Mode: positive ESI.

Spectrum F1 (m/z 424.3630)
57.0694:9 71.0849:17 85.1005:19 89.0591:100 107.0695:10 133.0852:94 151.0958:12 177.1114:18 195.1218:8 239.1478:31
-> [M+NH4]+ of C22H46O6; probably Laureth-5, CCCCCCCCCCCCOCCOCCOCCOCCOCCO or a near isomer. Class: Organooxygen compounds. Estimated probability 0.80. tR 652 s.
Peak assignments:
57.0694 C4H9+
71.0849 C5H11+
85.1005 C6H13+
107.0695 C4H11O3+
151.0958 C6H15O4+
195.1218 C8H19O5+
239.1478 C10H23O6+
Candidates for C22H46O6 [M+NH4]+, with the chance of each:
Laureth-5, CCCCCCCCCCCCOCCOCCOCCOCCOCCO 0.80
other 0.20

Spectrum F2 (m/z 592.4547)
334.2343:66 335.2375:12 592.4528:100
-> Ion C33H63NNaO6+, likely [M+Na]+ of C33H63NO6; structure open. Class: Carboxylic acids and derivatives. Estimated probability 0.90. tR 721 s.
Peak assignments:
334.2343 C18H33NNaO3+
592.4528 precursor
Candidates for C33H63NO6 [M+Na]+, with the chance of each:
CC(C)CCCCCCCCCCC(CC(=O)NCC(=O)O)OC(=O)CC(O)CCCCCCCCCC(C)C (in silico) 0.12
COC(=O)CNC(=O)CC(CCCCCCCCCC(C)C)OC(=O)CC(O)CCCCCCCCCC(C)C (in silico) 0.05
other 0.83

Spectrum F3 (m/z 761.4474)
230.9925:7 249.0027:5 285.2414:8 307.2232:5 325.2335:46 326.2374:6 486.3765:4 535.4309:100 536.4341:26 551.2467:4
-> Tentatively the lipid SQDG 28:0 (C37H70O12S, [M+Na]+). Estimated probability 0.69. tR 732 s.
Peak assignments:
230.9925 C6H8NaO6S+
285.2414 C17H33O3+
307.2232 C17H32NaO3+
325.2335 C17H34NaO4+
535.4309 C31H60NaO5+

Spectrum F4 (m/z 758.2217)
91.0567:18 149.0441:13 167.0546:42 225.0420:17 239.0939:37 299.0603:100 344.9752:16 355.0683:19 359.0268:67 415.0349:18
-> Reads as siloxane background ion. Estimated probability 0.95. tR 705 s.

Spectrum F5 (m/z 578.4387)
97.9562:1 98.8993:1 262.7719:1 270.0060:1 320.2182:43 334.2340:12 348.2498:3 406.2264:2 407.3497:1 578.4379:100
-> Ion formula probably C32H61NNaO6+. Estimated probability 0.68. tR 709 s.
Peak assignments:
320.2182 C17H31NNaO3+
334.2340 C18H33NNaO3+
348.2498 C19H35NNaO3+
578.4379 precursor

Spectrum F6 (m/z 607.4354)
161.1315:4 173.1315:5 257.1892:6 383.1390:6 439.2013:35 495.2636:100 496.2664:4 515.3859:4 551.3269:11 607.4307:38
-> Ion formula probably C39H59O5+. This scan alone may not settle the call. Some main peaks are unassigned, so the spectrum may be mixed. tR 661 s.

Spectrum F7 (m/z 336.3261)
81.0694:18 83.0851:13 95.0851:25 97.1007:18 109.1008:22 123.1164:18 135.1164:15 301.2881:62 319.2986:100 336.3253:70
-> Composition C22H42NO+; not identified further. Estimated probability 0.99. tR 685 s.
Peak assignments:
81.0694 C6H9+
83.0851 C6H11+
95.0851 C7H11+
97.1007 C7H13+
109.1008 C8H13+
123.1164 C9H15+
135.1164 C10H15+
301.2881 C22H37+ (loss of H2O + NH3)
319.2986 C22H39O+ (loss of NH3)
336.3253 precursor

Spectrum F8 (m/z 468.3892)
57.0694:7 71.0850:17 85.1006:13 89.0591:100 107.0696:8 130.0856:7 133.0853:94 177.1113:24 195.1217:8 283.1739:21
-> Ion C24H54NO7+, likely [M+NH4]+ of C24H50O7; structure open. Class: Organooxygen compounds. Estimated probability 0.81. tR 658 s.
Peak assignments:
57.0694 C4H9+
71.0850 C5H11+
85.1006 C6H13+
107.0696 C4H11O3+
195.1217 C8H19O5+
283.1739 C12H27O7+
Candidates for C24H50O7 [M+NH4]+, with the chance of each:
Hexaethylene glycol monododecyl ether, CCCCCCCCCCCCOCCOCCOCCOCCOCCOCCO 0.38
CCCCCCCCCCC(C)OCCOCCOCCOCCOCCOCCO (in silico) 0.05
other 0.57

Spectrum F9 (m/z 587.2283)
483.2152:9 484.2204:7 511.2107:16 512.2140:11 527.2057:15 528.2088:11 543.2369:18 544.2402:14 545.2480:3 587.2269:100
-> Ion formula probably C35H31N4O5+. This scan alone may not settle the call. Estimated probability 0.73. tR 648 s.
Peak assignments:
511.2107 C33H27N4O2+ (loss of C2H4O3)
527.2057 C33H27N4O3+ (loss of C2H4O2)
543.2369 C34H31N4O3+ (loss of CO2)
587.2269 precursor
Candidates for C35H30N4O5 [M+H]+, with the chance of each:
C=CC1=C(C)c2cc3[nH]c(c(C=CC(=O)O)c3C)c3c4nc(cc5[nH]c(cc1n2)c(C)c5C=C)C(C)=C4C(=O)C3C(=O)OC 0.27
other 0.73

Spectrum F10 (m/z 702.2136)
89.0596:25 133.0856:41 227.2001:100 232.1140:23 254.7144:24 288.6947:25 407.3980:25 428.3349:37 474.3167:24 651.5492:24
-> Reads as siloxane background ion. This scan alone may not settle the call. Estimated probability 0.93. tR 678 s.

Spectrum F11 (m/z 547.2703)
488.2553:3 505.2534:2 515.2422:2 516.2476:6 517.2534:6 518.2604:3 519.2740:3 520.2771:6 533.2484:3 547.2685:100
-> Ion formula probably C34H35N4O3+. Another ion of the same compound would help confirm this. tR 676 s.

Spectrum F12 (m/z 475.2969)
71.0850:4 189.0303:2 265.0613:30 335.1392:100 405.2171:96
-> Ion formula probably C28H44O4P+. Class: Organic phosphoric acids and derivatives. Estimated probability 0.85. tR 675 s.
Peak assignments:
71.0850 C5H11+
265.0613 C13H14O4P+
335.1392 C18H24O4P+
405.2171 C23H34O4P+ (loss of C5H10)

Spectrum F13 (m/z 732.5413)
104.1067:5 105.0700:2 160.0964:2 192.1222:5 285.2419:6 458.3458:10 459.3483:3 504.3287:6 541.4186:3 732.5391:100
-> Ion C43H74NO8+, likely [M+H]+ of C43H73NO8; structure open. Estimated probability 0.73. tR 676 s.
Peak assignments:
104.1067 C5H14NO+
105.0700 C8H9+
160.0964 C7H14NO3+
192.1222 C8H18NO4+
285.2419 C17H33O3+
458.3458 C25H48NO6+
504.3287 C29H46NO6+
732.5391 precursor

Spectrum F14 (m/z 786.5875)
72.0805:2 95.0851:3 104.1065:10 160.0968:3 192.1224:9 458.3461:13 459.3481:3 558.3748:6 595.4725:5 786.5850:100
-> Ion formula probably C47H80NO8+. tR 711 s.
Peak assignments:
72.0805 C4H10N+
95.0851 C7H11+
104.1065 C5H14NO+
160.0968 C7H14NO3+
192.1224 C8H18NO4+
458.3461 C25H48NO6+
786.5850 precursor

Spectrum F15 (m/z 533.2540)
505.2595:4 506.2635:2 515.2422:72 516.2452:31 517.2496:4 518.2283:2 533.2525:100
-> Ion formula probably C33H33N4O3+. Estimated probability 0.60. tR 649 s.
Peak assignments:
515.2422 C33H31N4O2+ (loss of H2O)
533.2525 precursor

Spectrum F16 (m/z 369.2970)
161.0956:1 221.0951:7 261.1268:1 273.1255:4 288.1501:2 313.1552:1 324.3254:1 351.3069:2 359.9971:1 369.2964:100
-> Composition C20H42NaO4+; not identified further. Another ion of the same compound would help confirm this. tR 646 s.

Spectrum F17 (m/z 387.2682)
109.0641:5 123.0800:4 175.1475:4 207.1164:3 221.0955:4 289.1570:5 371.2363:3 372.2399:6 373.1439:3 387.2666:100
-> Fragments with one fitting formula: 123.0800 C8H11O+, 109.0641 C7H9O+. Formula: undetermined. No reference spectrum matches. tR 677 s.

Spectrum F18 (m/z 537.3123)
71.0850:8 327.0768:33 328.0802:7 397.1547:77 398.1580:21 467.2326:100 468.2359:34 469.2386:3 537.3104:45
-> Tentatively tris[4-(2-methylbutan-2-yl)phenyl] phosphate, CCC(C)(C)c1ccc(OP(=O)(Oc2ccc(C(C)(C)CC)cc2)Oc2ccc(C(C)(C)CC)cc2)cc1 or a related isomer (C33H45O4P, [M+H]+). Estimated probability 0.50. tR 700 s.
Peak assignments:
71.0850 C5H11+
327.0768 C18H16O4P+
397.1547 C23H26O4P+
467.2326 C28H36O4P+ (loss of C5H10)
537.3104 precursor
Candidates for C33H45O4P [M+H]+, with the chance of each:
tris[4-(2-methylbutan-2-yl)phenyl] phosphate, CCC(C)(C)c1ccc(OP(=O)(Oc2ccc(C(C)(C)CC)cc2)Oc2ccc(C(C)(C)CC)cc2)cc1 0.42
tris[2-(2-methylbutan-2-yl)phenyl] phosphate, CCC(C)(C)c1ccccc1OP(=O)(Oc1ccccc1C(C)(C)CC)Oc1ccccc1C(C)(C)CC 0.10
other 0.48

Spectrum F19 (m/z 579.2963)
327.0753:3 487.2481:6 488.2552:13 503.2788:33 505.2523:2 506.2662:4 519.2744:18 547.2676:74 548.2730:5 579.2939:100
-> Ion formula probably C35H39N4O4+. Class: Tetrapyrroles and derivatives. Estimated probability 0.70. tR 668 s.
Peak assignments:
487.2481 C32H31N4O+ (loss of C3H8O3)
503.2788 C33H35N4O+ (loss of C2H4O3)
506.2662 C34H36NO3+ (loss of CH3N3O)
547.2676 C34H35N4O3+ (loss of CH4O)
579.2939 precursor
Candidates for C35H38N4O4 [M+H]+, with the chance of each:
C=Cc1c2[nH]c(c1C)C=C1NC(=C3c4[nH]c(c(C)c4C(=O)C3C(=O)OC)C=c3[nH]c(c(C)c3CC)=C2)C(CCC=O)C1C 0.19
C=Cc1c2[nH]c(c1C)C=C1NC(=C3c4[nH]c(c(C)c4C(=O)C3C(=O)OC)C=c3[nH]c(c(C=O)c3CC)=C2)C(CCC)C1C 0.13
C=Cc1c(C)c2cc3nc(cc4nc(cc5[nH]c(cc1[nH]2)c(C)c5CC)C(C)=C4CCC(=O)OC)C(CCC(=O)O)=C3C 0.05
CCc1c(C)c2cc3[nH]c(cc4nc(c5c6nc(cc1[nH]2)C(C)=C6CC5)C(CCC(=O)OC)C4C)c(C)c3C=CC(=O)O 0.03
other 0.60

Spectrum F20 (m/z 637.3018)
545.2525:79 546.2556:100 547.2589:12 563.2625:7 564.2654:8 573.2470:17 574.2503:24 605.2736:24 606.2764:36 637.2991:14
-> Ion C37H41N4O6+, likely [M+H]+ of C37H40N4O6; structure open. tR 668 s.

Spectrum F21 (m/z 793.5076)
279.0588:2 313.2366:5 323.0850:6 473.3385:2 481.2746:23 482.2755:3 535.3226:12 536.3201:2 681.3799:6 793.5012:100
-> Ion C42H74NaO12+, likely [M+Na]+ of C42H74O12; structure open. This scan alone may not settle the call. Estimated probability 0.73. tR 686 s.
Peak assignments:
313.2366 C18H33O4+
481.2746 C24H42NaO8+
535.3226 C28H48NaO8+
681.3799 C34H58NaO12+
793.5012 precursor

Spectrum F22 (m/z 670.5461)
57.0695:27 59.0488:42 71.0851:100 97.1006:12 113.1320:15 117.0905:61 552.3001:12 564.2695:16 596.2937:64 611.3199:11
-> Ion C35H76NO10+, likely [M+NH4]+ of C35H72O10; structure open. Class: Organooxygen compounds. Estimated probability 0.84. tR 667 s.
Peak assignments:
57.0695 C4H9+
59.0488 C3H7O+
71.0851 C5H11+
97.1006 C7H13+
113.1320 C8H17+
117.0905 C6H13O2+
Candidates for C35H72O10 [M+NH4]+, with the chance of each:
CCCCCCCCOCC(C)OCC(C)OCC(C)OCC(C)OCC(C)OCC(C)OCC(C)OCC(C)OCC(C)O (in silico) 0.11
other 0.89

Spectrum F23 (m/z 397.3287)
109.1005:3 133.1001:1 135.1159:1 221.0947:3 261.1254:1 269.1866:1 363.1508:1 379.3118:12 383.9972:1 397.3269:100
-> Composition C22H46NaO4+; not identified further. Another ion of the same compound would help confirm this. tR 672 s.

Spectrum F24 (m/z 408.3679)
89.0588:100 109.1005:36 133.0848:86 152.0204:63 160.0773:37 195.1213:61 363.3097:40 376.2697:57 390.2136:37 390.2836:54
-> Ion formula probably C22H50NO5+. tR 644 s.

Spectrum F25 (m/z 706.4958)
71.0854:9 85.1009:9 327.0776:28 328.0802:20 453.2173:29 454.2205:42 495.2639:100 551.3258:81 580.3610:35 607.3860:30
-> Fragments with one fitting formula: 85.1009 C6H13+, 71.0854 C5H11+. Formula: undetermined. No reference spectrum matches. tR 663 s.

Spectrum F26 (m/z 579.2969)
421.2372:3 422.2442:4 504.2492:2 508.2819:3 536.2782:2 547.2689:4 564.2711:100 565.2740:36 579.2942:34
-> Ion C35H39N4O4+, likely [M+H]+ of C35H38N4O4; structure open. Estimated probability 0.73. tR 692 s.
Peak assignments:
547.2689 C34H35N4O3+ (loss of CH4O)
564.2711 C34H36N4O4+•
579.2942 precursor
Candidates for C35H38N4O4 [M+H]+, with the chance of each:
CCC1=C(C)C2=NC1=CC1=C(C)C3=C(O)CC(=C4NC(=C(C)C5=NC(=C2)C(C(C)=O)=C5C)C(C)C4CCC(=O)OC)C3=N1 0.14
CCC(O)=C1C2=NC(=C1C)C=C1NC(=C3CC(=O)C4=C(C)C(=CC5=NC(=C2)C(C)=C5CC)N=C34)C(CCC(=O)OC)C1C 0.09
other 0.77

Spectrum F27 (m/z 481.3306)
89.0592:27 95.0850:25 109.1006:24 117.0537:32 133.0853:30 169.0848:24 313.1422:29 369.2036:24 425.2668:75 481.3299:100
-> Ion formula probably C31H45O4+. This scan alone may not settle the call. Estimated probability 0.77. tR 655 s.
Peak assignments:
95.0850 C7H11+
109.1006 C8H13+
117.0537 C5H9O3+
169.0848 C9H13O3+
313.1422 C19H21O4+
369.2036 C23H29O4+
425.2668 C27H37O4+ (loss of C4H8)
481.3299 precursor

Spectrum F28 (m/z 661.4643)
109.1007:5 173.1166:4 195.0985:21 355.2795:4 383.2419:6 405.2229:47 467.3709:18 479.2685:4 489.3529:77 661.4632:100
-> Ion formula probably C37H66NaO8+. tR 702 s.
Peak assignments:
109.1007 C8H13+
173.1166 C9H17O3+
195.0985 C9H16NaO3+
355.2795 C19H40NaO4+
383.2419 C21H35O6+
405.2229 C21H34NaO6+
467.3709 C28H51O5+
489.3529 C28H50NaO5+
661.4632 precursor

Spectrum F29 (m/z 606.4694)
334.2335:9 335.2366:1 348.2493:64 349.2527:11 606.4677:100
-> Ion formula probably C34H65NNaO6+. Estimated probability 0.66. tR 748 s.
Peak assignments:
334.2335 C18H33NNaO3+
348.2493 C19H35NNaO3+
606.4677 precursor

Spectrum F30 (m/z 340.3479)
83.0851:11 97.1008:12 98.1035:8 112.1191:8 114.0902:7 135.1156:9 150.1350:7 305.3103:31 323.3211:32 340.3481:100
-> Mass differences fit NH3 to 323.3211, H2O + NH3 to 305.3103. Fragments with one fitting formula: 97.1008 C7H13+, 83.0851 C6H11+. Formula: undetermined. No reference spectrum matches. tR 691 s.

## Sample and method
Source given for the study: environmental samples
Instrument: LTQ Orbitrap Elite
Run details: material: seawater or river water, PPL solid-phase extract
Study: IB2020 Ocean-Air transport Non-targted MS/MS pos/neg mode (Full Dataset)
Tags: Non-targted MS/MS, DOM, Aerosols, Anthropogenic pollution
